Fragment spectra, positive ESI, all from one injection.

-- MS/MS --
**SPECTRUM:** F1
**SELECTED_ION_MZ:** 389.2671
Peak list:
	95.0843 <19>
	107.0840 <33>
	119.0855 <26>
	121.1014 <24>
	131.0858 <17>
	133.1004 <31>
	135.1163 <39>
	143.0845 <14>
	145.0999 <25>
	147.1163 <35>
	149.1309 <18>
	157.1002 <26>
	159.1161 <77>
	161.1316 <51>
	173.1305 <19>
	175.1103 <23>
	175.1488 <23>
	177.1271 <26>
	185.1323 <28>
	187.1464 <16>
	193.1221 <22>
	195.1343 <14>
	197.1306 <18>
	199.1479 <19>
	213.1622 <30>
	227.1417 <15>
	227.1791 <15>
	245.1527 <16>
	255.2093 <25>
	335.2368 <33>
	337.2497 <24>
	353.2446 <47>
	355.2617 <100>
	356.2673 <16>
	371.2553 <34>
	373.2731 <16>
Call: Composition C24H37O4+; not identified further. Likely class: Steroids and steroid derivatives. Elutes at 337 s.
Peak formulas, by exact mass: 95.0843 = C7H11+; 107.0840 = C8H11+; 119.0855 = C9H11+; 121.1014 = C9H13+; 131.0858 = C10H11+; 133.1004 = C10H13+; 135.1163 = C10H15+; 143.0845 = C11H11+; 145.0999 = C11H13+; 147.1163 = C11H15+; 149.1309 = C11H17+; 157.1002 = C12H13+; 159.1161 = C12H15+; 161.1316 = C12H17+; 173.1305 = C13H17+; 175.1103 = C12H15O+; 175.1488 = C13H19+; 177.1271 = C12H17O+; 185.1323 = C14H17+; 187.1464 = C14H19+; 193.1221 = C12H17O2+ (C12H20O2 lost); 197.1306 = C15H17+ (C9H20O4 lost); 199.1479 = C15H19+ (C9H18O4 lost); 213.1622 = C16H21+ (C8H16O4 lost); 227.1417 = C16H19O+ (C8H18O3 lost); 227.1791 = C17H23+ (C7H14O4 lost); 245.1527 = C16H21O2+ (C8H16O2 lost); 255.2093 = C19H27+ (C5H10O4 lost); 335.2368 = C24H31O+ (3 H2O lost); 353.2446 = C24H33O2+ (2 H2O lost); 371.2553 = C24H35O3+ (H2O lost)

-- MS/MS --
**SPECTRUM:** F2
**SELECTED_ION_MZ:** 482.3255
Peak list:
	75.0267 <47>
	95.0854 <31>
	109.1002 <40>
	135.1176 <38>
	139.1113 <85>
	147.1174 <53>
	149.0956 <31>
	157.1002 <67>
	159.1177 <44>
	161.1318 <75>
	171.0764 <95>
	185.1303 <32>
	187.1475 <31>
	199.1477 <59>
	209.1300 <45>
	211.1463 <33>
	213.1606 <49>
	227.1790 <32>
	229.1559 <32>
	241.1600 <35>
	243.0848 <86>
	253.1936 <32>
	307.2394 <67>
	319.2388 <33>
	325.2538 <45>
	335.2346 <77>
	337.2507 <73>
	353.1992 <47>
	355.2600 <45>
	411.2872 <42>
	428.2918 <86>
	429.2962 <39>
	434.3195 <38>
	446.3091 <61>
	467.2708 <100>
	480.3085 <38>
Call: C27H48NO4S+; most likely C27H47NO4S as [M+H]+. No structure assigned. Likely class: Steroids and steroid derivatives. A better scan would help confirm this. Elutes at 343 s.
Ranked candidates for C27H47NO4S [M+H]+: 43% CSCCNC(=O)CCC(C)C1CCC2C3C(O)C(O)C4CC(O)CCC4(C)C3CCC12C; 5% CSCCNC(=O)CCC(C)C1CCC2C3C(O)CC4CC(O)CCC4(C)C3CC(O)C12C; 52% none of these
Peak formulas, by exact mass: 75.0267 = C3H7S+; 95.0854 = C7H11+; 109.1002 = C8H13+; 135.1176 = C10H15+; 139.1113 = C9H15O+; 147.1174 = C11H15+; 149.0956 = C10H13O+; 157.1002 = C12H13+; 161.1318 = C12H17+; 185.1303 = C14H17+; 187.1475 = C14H19+; 199.1477 = C15H19+; 209.1300 = C16H17+; 211.1463 = C16H19+; 213.1606 = C16H21+; 227.1790 = C17H23+; 229.1559 = C16H21O+; 243.0848 = C15H15OS+; 253.1936 = C19H25+; 319.2388 = C24H31+ (C3H17NO4S lost); 325.2538 = C20H37OS+ (C7H11NO3 lost); 335.2346 = C24H31O+ (C3H17NO3S lost); 355.2600 = C24H35O2+ (C3H13NO2S lost); 411.2872 = C24H43O3S+ (C3H5NO lost); 446.3091 = C27H44NO2S+ (2 H2O lost)

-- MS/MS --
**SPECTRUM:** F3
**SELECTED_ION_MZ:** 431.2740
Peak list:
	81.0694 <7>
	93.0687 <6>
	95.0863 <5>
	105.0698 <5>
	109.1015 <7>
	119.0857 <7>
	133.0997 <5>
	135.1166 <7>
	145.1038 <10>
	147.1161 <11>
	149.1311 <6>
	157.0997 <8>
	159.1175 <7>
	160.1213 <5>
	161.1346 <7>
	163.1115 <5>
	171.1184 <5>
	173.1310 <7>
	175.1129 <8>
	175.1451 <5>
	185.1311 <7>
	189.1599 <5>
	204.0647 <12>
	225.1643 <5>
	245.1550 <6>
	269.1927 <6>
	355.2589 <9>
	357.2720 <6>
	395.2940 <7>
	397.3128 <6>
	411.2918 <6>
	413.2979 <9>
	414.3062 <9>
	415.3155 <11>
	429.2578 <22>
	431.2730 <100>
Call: Ion formula probably C24H40NaO5+. Elutes at 355 s.
Peak formulas, by exact mass: 81.0694 = C6H9+; 95.0863 = C7H11+; 105.0698 = C8H9+; 109.1015 = C8H13+; 119.0857 = C9H11+; 135.1166 = C10H15+; 147.1161 = C11H15+; 159.1175 = C12H15+; 163.1115 = C11H15O+; 175.1129 = C12H15O+; 225.1643 = C17H21+; 245.1550 = C16H21O2+ (C8H19NaO3 lost); 357.2720 = C22H38NaO2+ (C2H2O3 lost); 431.2730 = C24H40NaO5+ precursor

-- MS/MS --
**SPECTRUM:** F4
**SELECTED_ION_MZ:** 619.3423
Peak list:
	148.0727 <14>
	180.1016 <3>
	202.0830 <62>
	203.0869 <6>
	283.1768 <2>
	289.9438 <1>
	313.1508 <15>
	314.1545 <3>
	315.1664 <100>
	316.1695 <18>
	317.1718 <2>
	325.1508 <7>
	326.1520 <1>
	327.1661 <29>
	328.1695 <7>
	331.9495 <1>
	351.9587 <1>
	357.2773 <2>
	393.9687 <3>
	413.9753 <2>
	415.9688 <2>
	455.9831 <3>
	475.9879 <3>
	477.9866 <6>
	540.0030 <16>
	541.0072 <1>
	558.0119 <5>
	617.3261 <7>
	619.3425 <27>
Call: Likely Stercobilinogen, CCC1C(=O)NC(Cc2[nH]c(Cc3[nH]c(CC4NC(=O)C(C)C4CC)c(C)c3CCC(=O)O)c(CCC(=O)O)c2C)C1C (C33H48N4O6, [M+Na]+). Elutes at 364 s.
Ranked candidates for C33H48N4O6 [M+Na]+: 71% Stercobilinogen, CCC1C(=O)NC(Cc2[nH]c(Cc3[nH]c(CC4NC(=O)C(C)C4CC)c(C)c3CCC(=O)O)c(CCC(=O)O)c2C)C1C; 29% none of these

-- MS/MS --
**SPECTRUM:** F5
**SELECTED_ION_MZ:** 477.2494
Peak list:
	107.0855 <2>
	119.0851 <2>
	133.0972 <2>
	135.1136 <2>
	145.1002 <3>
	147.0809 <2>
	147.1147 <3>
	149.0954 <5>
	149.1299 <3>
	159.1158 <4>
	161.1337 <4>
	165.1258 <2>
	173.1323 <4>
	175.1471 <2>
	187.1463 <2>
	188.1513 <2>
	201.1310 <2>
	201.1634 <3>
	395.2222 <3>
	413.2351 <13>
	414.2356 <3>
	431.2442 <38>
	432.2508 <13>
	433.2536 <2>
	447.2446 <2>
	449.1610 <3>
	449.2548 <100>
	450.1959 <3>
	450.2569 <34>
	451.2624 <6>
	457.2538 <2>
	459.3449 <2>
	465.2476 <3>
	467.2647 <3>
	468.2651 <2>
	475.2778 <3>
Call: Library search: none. No formula scored well. Precursor loses CO to 449.2548, CH2O2 to 431.2442, CH2O2 + H2O to 413.2351. Elutes at 368 s.

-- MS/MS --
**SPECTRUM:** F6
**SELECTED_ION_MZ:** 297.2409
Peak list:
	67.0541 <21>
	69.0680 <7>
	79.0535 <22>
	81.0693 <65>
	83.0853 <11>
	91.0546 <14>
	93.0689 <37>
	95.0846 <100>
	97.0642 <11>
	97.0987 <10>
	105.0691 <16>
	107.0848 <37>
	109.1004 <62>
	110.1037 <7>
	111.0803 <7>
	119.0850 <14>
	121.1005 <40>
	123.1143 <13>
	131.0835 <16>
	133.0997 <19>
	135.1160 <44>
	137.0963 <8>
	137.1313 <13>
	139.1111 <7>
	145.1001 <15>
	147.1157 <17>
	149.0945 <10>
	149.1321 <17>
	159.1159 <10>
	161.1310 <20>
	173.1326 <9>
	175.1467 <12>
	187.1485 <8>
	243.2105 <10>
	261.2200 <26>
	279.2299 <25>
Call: Tentatively the lipid FA 18:2;O (C18H32O3, [M+H]+). Elutes at 374 s.
Peak formulas, by exact mass: 67.0541 = C5H7+; 69.0680 = C5H9+; 79.0535 = C6H7+; 81.0693 = C6H9+; 83.0853 = C6H11+; 91.0546 = C7H7+; 93.0689 = C7H9+; 95.0846 = C7H11+; 97.0642 = C6H9O+; 105.0691 = C8H9+ (C10H24O3 lost); 107.0848 = C8H11+ (C10H22O3 lost); 109.1004 = C8H13+ (C10H20O3 lost); 111.0803 = C7H11O+ (C11H22O2 lost); 119.0850 = C9H11+ (C9H22O3 lost); 121.1005 = C9H13+ (C9H20O3 lost); 131.0835 = C10H11+ (C8H22O3 lost); 133.0997 = C10H13+ (C8H20O3 lost); 135.1160 = C10H15+ (C8H18O3 lost); 137.0963 = C9H13O+ (C9H20O2 lost); 137.1313 = C10H17+ (C8H16O3 lost); 139.1111 = C9H15O+ (C9H18O2 lost); 145.1001 = C11H13+ (C7H20O3 lost); 147.1157 = C11H15+ (C7H18O3 lost); 149.0945 = C10H13O+ (C8H20O2 lost); 149.1321 = C11H17+ (C7H16O3 lost); 159.1159 = C12H15+ (C6H18O3 lost); 161.1310 = C12H17+ (C6H16O3 lost); 243.2105 = C18H27+ (3 H2O lost); 261.2200 = C18H29O+ (2 H2O lost); 279.2299 = C18H31O2+ (H2O lost)

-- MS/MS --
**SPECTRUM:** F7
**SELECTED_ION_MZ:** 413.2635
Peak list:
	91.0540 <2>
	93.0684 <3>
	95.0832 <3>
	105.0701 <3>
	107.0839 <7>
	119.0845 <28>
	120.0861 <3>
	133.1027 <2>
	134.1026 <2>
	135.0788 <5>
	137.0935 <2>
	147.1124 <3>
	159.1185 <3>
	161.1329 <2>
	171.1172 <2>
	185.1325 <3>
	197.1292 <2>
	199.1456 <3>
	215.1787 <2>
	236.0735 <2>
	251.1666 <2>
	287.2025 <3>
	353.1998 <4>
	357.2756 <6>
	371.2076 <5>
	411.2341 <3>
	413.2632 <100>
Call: C24H38NaO4+; most likely C24H38O4 as [M+Na]+. No structure assigned. A better scan would help confirm this. Elutes at 388 s.
Ranked candidates for C24H38O4 [M+Na]+: 34% Apocholic acid, CC(CCC(=O)O)C1CCC2=C3CCC4CC(O)CCC4(C)C3CC(O)C21C; 3% 3beta,6beta-Dihydroxychol-4-en-24-oic Acid, CC(CCC(=O)O)C1CCC2C3CC(O)C4=CC(O)CCC4(C)C3CCC12C; 3% 3beta,12alpha-Dihydroxychol-5-en-24-oic Acid, CC(CCC(=O)O)C1CCC2C3CC=C4CC(O)CCC4(C)C3CC(O)C12C; 60% none of these
Peak formulas, by exact mass: 91.0540 = C7H7+; 105.0701 = C8H9+; 119.0845 = C9H11+; 137.0935 = C7H14NaO+; 161.1329 = C12H17+; 171.1172 = C13H15+; 185.1325 = C14H17+; 215.1787 = C16H23+ (C8H15NaO4 lost); 287.2025 = C19H27O2+ (C5H11NaO2 lost); 413.2632 = C24H38NaO4+ precursor

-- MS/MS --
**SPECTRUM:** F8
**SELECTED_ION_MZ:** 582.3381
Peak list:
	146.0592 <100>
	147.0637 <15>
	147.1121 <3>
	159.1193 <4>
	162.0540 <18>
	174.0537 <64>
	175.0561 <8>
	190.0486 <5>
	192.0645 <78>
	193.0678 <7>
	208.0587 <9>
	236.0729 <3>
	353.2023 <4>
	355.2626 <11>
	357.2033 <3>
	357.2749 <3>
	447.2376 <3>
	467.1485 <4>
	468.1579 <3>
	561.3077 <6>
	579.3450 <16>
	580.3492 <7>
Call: Ion formula probably C34H48NO7+. Elutes at 390 s.
Peak formulas, by exact mass: 146.0592 = C9H8NO+; 162.0540 = C9H8NO2+; 174.0537 = C10H8NO2+; 190.0486 = C10H8NO3+; 192.0645 = C10H10NO3+; 208.0587 = C10H10NO4+; 355.2626 = C24H35O2+

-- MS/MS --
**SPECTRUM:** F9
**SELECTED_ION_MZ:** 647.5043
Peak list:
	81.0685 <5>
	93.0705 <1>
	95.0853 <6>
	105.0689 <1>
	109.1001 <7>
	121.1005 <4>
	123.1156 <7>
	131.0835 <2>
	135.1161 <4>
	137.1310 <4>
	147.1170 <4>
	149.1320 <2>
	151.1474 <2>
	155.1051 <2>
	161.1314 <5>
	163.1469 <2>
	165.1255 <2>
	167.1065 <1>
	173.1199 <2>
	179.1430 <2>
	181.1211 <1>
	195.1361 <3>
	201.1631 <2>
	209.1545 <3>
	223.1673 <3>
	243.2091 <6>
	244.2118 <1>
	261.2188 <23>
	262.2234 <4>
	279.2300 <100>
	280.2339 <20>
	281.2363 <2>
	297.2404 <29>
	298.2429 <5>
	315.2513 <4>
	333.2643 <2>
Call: Ion formula probably C36H71O9+. Elutes at 395 s.
Peak formulas, by exact mass: 81.0685 = C6H9+; 95.0853 = C7H11+; 109.1001 = C8H13+; 123.1156 = C9H15+; 135.1161 = C10H15+; 137.1310 = C10H17+; 147.1170 = C11H15+; 161.1314 = C12H17+; 243.2091 = C18H27+; 261.2188 = C18H29O+; 279.2300 = C18H31O2+; 297.2404 = C18H33O3+

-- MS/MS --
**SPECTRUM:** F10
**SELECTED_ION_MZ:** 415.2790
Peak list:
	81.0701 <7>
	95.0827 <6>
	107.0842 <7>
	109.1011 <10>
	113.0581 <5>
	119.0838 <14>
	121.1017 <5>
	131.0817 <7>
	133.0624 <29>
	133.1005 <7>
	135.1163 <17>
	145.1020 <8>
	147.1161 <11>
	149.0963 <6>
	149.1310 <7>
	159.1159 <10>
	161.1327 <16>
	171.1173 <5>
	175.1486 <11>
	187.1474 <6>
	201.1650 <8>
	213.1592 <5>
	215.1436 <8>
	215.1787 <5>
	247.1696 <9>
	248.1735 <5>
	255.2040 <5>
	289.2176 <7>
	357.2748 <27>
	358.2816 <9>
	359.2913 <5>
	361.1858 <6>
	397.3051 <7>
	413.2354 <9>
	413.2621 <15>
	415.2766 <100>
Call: [M+Na]+ of C24H40O4; probably ChenoDeoxyCholic acid, CC(CCC(=O)O)C1CCC2C3C(O)CC4CC(O)CCC4(C)C3CCC12C or a near isomer. Likely class: Steroids and steroid derivatives. Elutes at 405 s.
Ranked candidates for C24H40O4 [M+Na]+: 8% Deoxycholic acid, CC(CCC(=O)O)C1CCC2C3CCC4CC(O)CCC4(C)C3CC(O)C12C; 6% ChenoDeoxyCholic acid, CC(CCC(=O)O)C1CCC2C3C(O)CC4CC(O)CCC4(C)C3CCC12C; 3% CC(CCC(=O)O)C1CCC2C1C(C)CC1C2C(O)CC2CC(O)CCC21C; 83% none of these
Peak formulas, by exact mass: 81.0701 = C6H9+; 109.1011 = C8H13+; 121.1017 = C9H13+; 133.1005 = C10H13+; 135.1163 = C10H15+; 145.1020 = C11H13+; 147.1161 = C11H15+; 149.0963 = C10H13O+; 159.1159 = C12H15+; 161.1327 = C12H17+; 171.1173 = C13H15+; 175.1486 = C13H19+; 187.1474 = C14H19+; 201.1650 = C15H21+; 215.1436 = C15H19O+; 215.1787 = C16H23+; 247.1696 = C16H23O2+ (C8H17NaO2 lost); 289.2176 = C19H29O2+ (C5H11NaO2 lost); 415.2766 = C24H40NaO4+ precursor

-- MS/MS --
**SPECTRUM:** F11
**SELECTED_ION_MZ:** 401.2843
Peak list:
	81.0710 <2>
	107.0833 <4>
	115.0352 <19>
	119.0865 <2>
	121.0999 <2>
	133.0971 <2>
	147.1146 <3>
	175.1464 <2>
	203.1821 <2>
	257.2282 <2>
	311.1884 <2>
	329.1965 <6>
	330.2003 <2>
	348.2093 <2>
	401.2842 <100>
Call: C20H42NaO6+; most likely C20H42O6 as [M+Na]+. No structure assigned. A better scan would help confirm this. Elutes at 416 s.
Peak formulas, by exact mass: 81.0710 = C6H9+; 115.0352 = C3H8NaO3+; 119.0865 = C9H11+; 257.2282 = C19H29+ (CH13NaO6 lost); 401.2842 = C20H42NaO6+ precursor

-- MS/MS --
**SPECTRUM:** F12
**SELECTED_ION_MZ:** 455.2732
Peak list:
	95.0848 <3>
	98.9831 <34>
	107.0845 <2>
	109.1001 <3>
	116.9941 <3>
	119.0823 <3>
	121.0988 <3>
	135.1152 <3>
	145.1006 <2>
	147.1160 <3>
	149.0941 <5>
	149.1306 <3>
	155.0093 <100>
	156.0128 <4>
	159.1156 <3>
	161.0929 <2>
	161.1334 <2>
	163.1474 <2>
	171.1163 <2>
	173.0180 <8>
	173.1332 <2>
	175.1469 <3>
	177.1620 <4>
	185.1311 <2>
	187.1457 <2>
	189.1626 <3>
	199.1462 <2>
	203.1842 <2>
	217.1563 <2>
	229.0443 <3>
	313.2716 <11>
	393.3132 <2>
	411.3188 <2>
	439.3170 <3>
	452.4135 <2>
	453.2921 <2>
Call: C21H44O8P+; most likely C21H43O8P as [M+H]+. No structure assigned. Likely class: Glycerophospholipids. A better scan would help confirm this. Elutes at 429 s.
Peak formulas, by exact mass: 98.9831 = H4O4P+; 149.0941 = C10H13O+; 155.0093 = C3H8O5P+; 177.1620 = C13H21+; 313.2716 = C19H37O3+ (C2H7O5P lost)

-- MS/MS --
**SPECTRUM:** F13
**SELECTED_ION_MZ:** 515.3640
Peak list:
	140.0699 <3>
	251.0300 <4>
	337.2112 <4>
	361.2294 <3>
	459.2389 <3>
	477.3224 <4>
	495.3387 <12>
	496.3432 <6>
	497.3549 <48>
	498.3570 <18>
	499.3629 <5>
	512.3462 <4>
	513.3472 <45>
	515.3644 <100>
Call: Ion formula probably C30H52NaO5+. A better scan would help confirm this. Elutes at 441 s.

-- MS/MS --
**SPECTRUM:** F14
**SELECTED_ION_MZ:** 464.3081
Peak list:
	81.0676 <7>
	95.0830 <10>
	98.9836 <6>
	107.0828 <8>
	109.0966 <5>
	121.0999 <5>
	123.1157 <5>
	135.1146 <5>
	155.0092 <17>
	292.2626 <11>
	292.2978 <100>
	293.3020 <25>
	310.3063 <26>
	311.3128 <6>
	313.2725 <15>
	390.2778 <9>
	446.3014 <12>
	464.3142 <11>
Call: C23H47NO6P+; most likely C23H46NO6P as [M+H]+. No structure assigned. Likely class: Glycerophospholipids. A better scan would help confirm this. Elutes at 442 s.
Ranked candidates for C23H46NO6P [M+H]+: 12% CCCCCC=CCC=CCCCCCCCCNCCOP(=O)(O)OCC(O)CO (in silico); 88% none of these
Peak formulas, by exact mass: 81.0676 = C6H9+; 98.9836 = H4O4P+; 121.0999 = C9H13+; 123.1157 = C9H15+; 135.1146 = C10H15+; 155.0092 = C3H8O5P+; 292.2626 = C19H34NO+ (C4H13O5P lost); 292.2978 = C20H38N+ (C3H9O6P lost); 310.3063 = C20H40NO+ (C3H7O5P lost); 313.2725 = C19H37O3+ (C4H10NO3P lost); 390.2778 = C20H41NO4P+ (C3H6O2 lost); 446.3014 = C23H45NO5P+ (H2O lost); 464.3142 = C23H47NO6P+ precursor

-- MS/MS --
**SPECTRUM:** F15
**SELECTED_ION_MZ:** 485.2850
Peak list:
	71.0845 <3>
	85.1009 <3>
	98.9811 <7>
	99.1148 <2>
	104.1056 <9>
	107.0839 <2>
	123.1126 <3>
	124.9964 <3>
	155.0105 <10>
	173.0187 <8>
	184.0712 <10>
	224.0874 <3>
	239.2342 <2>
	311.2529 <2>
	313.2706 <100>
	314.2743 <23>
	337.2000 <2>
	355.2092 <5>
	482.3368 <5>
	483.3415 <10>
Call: Likely the lipid LPG 16:0 (C22H45O9P, [M+H]+). Elutes at 445 s.
Peak formulas, by exact mass: 173.0187 = C3H10O6P+; 313.2706 = C19H37O3+ (C3H9O6P lost); 355.2092 = C19H31O6+ (C3H15O3P lost)

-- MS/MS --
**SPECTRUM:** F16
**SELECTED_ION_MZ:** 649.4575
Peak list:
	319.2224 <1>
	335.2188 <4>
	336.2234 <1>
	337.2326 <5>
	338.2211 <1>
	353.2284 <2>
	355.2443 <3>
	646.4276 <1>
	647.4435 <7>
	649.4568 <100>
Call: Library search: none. Ranked ion formulas (unconfirmed): C38H66O6P+, score 0.12. Elutes at 452 s.

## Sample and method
Organism: Rattus norvegicus
Acquired on: impact
Run details: method: C18 reversed-phase UHPLC, positive mode, Bruker maXis Impact; material: cecal content
